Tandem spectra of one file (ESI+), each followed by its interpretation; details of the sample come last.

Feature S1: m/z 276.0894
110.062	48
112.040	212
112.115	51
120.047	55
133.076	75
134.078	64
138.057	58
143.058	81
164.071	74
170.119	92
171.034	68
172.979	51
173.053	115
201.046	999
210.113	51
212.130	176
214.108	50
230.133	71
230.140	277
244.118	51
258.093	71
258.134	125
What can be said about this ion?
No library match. Candidate ion formulas, none certain: C11H18NO5S+ (50% of fragment height). Small ions: 133.076 C8H9N2+, 112.040 C5H6NO2+. The spectrum may be mixed. It comes off at 8.7 min. Energy setting: 15.

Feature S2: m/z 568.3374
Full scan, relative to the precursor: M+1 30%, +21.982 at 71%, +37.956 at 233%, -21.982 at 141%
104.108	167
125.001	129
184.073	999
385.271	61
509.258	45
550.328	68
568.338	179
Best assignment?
Tentatively the lipid LPC 22:6 (C30H50NO7P, [M+H]+). It comes off at 4.1 min. Energy setting: 15.
Peaks: 568.338 precursor; 550.328 C30H49NO6P+; 385.271 C18H42O6P+; 184.073 C5H15NO4P+; 125.001 C2H6O4P+; 104.108 C5H14NO+

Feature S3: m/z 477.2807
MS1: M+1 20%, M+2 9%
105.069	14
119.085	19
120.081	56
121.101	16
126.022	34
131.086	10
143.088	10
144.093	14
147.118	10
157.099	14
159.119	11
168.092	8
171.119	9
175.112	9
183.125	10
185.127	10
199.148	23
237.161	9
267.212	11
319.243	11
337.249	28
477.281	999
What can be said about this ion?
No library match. Formula: undetermined. Small ions: 131.086 C10H11+, 121.101 C9H13+, 120.081 C8H10N+, 119.085 C9H11+, 105.069 C8H9+. It comes off at 1.5 min. Energy setting: 15.

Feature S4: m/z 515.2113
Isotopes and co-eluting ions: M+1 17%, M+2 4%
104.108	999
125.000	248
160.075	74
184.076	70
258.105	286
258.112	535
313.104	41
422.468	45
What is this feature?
Ion formula probably C16H41N2O12P2+. This ion alone may not settle the call. It comes off at 10.9 min. Energy setting: 15.
Peaks: 258.112 C15H16NO3+; 184.076 C12H10NO+; 125.000 C2H6O4P+; 104.108 C5H14NO+

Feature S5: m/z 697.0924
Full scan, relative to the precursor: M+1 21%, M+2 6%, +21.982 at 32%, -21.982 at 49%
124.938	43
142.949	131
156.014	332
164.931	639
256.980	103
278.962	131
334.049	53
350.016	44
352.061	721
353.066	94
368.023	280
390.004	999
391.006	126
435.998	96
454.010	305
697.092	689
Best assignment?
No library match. Formula: undetermined. It comes off at 11.6 min. Energy setting: 15.

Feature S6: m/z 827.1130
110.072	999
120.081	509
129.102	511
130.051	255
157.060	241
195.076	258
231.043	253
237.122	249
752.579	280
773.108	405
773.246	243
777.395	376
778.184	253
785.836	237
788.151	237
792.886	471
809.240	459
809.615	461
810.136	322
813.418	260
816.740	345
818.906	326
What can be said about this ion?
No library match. Formula: undetermined. Small ions: 130.051 C5H8NO3+, 120.081 C8H10N+. The spectrum may be mixed. It comes off at 12.9 min. Energy setting: 15.

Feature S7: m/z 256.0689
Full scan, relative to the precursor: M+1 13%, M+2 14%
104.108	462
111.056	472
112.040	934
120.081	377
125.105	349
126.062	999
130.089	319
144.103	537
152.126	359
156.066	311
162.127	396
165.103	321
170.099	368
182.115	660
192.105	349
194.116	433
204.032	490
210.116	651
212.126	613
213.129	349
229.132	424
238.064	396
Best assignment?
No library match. Formula: undetermined. Small ions: 120.081 C8H10N+, 112.040 C5H6NO2+, 111.056 C5H7N2O+. It comes off at 8.7 min. Energy setting: 15.

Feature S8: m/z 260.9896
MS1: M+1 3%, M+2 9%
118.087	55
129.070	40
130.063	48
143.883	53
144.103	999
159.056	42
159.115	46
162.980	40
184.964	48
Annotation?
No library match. Formula: undetermined. It comes off at 7.5 min. Energy setting: 15.

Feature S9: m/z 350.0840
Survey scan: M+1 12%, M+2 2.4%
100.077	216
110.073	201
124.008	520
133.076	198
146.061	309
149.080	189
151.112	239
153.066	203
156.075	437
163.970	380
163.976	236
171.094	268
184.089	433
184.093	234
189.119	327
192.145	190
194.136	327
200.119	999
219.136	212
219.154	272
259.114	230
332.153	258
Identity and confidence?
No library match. Formula: undetermined. Small ions: 133.076 C8H9N2+. It comes off at 8.5 min. Energy setting: 15.

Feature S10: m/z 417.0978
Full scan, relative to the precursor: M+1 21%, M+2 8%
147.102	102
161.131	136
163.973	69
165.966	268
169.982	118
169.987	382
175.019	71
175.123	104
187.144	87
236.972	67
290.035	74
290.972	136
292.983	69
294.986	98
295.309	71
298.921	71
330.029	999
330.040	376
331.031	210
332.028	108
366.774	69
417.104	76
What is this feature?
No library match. Formula: undetermined. Small ions: 147.102 C7H15O3+. It comes off at 8.0 min. Energy setting: 15.

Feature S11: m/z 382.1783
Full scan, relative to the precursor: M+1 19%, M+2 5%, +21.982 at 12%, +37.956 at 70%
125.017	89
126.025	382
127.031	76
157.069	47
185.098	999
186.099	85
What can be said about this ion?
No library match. Candidate ion formulas, none certain: C18H28N3O4S+ (64% of fragment height). It comes off at 6.9 min. Energy setting: 15.

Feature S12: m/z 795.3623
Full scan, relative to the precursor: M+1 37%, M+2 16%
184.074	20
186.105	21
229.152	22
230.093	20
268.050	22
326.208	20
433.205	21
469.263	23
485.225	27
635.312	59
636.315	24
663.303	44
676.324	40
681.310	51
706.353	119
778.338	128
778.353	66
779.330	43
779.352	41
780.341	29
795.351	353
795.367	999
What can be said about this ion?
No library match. Formula: undetermined. Neutral losses: NH3 to 778.338. It comes off at 8.9 min. Energy setting: 15.

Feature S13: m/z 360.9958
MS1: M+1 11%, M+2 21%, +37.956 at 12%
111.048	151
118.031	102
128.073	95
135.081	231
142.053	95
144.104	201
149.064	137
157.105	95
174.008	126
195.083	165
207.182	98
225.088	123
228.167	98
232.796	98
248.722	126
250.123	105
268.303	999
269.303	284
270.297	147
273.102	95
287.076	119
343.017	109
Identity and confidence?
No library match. Formula: undetermined. Small ions: 135.081 C9H11O+. It comes off at 10.0 min. Energy setting: 15.

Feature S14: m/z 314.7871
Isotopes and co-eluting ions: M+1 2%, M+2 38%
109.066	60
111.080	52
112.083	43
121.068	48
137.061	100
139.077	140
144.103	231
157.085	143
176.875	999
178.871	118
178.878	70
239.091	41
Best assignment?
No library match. Formula: undetermined. Small ions: 109.066 C7H9O+. It comes off at 9.9 min. Energy setting: 15.

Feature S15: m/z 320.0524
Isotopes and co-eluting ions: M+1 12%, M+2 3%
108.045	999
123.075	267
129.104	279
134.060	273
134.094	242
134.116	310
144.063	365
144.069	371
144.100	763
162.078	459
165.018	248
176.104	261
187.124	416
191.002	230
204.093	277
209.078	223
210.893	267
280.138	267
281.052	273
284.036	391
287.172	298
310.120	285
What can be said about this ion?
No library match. Formula: undetermined. Small ions: 108.045 C6H6NO+. It comes off at 11.0 min. Energy setting: 15.

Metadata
MS platform: Waters SYNAPT G2-S
